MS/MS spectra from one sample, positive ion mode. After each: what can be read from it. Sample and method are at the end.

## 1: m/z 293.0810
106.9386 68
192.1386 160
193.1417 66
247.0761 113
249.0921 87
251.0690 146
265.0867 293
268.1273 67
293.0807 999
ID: The ion is C18H13O4+. A better scan would help confirm this. It comes off at 180 s.

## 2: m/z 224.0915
55.0547 362 C4H7+ (C7H7NO4 lost)
70.0655 236 C4H8N+ (C7H6O4 lost)
74.0604 158 C3H8NO+ (C8H6O3 lost)
83.0494 130 C5H7O+ (C6H7NO3 lost)
101.0597 754 C5H9O2+ (C6H5NO2 lost)
108.0445 715 C6H6NO+ (C5H8O3 lost)
110.0715 167
125.0706 168
126.0551 999 C6H8NO2+ (C5H6O2 lost)
136.0757 114 C8H10NO+ (C3H4O3 lost)
137.0460 230
154.9423 113
172.9527 420
180.0670 116
190.9633 161
193.0721 344
207.1142 108
208.0972 292
ID: Ion C11H14NO4+, likely [M+H]+ of C11H13NO4; structure open. It comes off at 26 s.

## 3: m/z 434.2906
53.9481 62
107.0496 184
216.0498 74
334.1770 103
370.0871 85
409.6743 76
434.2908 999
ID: Tentative composition C25H40NO5+. A better scan would help confirm this. It comes off at 251 s.

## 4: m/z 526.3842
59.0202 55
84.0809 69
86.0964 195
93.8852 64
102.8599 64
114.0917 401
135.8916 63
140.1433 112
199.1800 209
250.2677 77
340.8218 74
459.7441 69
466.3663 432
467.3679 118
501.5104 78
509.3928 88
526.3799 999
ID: Fragments with one fitting formula: 140.1433 C9H18N+, 114.0917 C6H12NO+, 86.0964 C5H12N+, 84.0809 C5H10N+. Often a marker: 86.0964 (leucine or isoleucine immonium), 84.0809 (lysine or pipecolate immonium); isomers are possible. No confident formula. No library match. It comes off at 249 s.

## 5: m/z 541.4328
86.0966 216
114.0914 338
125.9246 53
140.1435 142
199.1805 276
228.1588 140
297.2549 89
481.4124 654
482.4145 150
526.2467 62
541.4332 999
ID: Neutral losses: C2H4O2 to 481.4124. Fragments with one fitting formula: 140.1435 C9H18N+, 114.0914 C6H12NO+, 86.0966 C5H12N+. Often a marker: 86.0966 (leucine or isoleucine immonium); isomers are possible. No confident formula. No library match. It comes off at 244 s.

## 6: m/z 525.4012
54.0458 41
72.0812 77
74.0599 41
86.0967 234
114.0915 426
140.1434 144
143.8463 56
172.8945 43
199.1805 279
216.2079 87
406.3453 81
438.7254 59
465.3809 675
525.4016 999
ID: Neutral losses: C2H4O2 to 465.3809. Formula candidates: C28H53N4O5+ (score 0.51, explains 82%). If right, neutral C28H52N4O5, [M+H]+. Under C28H53N4O5+: fragments: 465.3809 C26H49N4O3+, 216.2079 C11H26N3O+, 199.1805 C11H23N2O+, 140.1434 C9H18N+, 114.0915 C6H12NO+, 86.0967 C5H12N+, 74.0599 C3H8NO+, 72.0812 C4H10N+. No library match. It comes off at 226 s.

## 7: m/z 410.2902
67.0546 126 C5H7+
70.9427 77
81.0703 99 C6H9+
95.0491 229 C6H7O+
95.0855 130 C7H11+
101.0598 154 C5H9O2+
109.1014 77 C8H13+
112.0757 237 C6H10NO+
118.0861 281 C5H12NO2+
119.0848 97 C9H11+
121.1014 80 C9H13+
133.1011 83 C10H13+
144.1239 74
156.1020 76 C8H14NO2+
168.1025 112 C9H14NO2+
186.1483 134 C10H20NO2+
264.2858 72
410.2920 999 C23H40NO5+ precursor
ID: Tentative composition C23H40NO5+. It comes off at 274 s.

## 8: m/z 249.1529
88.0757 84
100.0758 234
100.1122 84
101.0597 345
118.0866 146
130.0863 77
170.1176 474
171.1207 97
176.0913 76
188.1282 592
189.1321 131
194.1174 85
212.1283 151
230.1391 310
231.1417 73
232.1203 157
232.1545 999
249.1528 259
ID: Tentative composition C11H22NO5+. The selected precursor is its M+1 isotope peak. It comes off at 25 s.

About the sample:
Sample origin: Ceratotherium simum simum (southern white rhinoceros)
Instrument: Q Exactive
Sex: female
Setting: zoo
Material: feces
Health: healthy
Method: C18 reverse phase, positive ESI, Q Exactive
Extract: methanol-water (1:1)
Latitude and longitude as deposited: 32.88 N, 117.23 W
Dataset: SD Zoo - Rhino fecal samples 2019
Tags: Rhino, fecal
MassIVE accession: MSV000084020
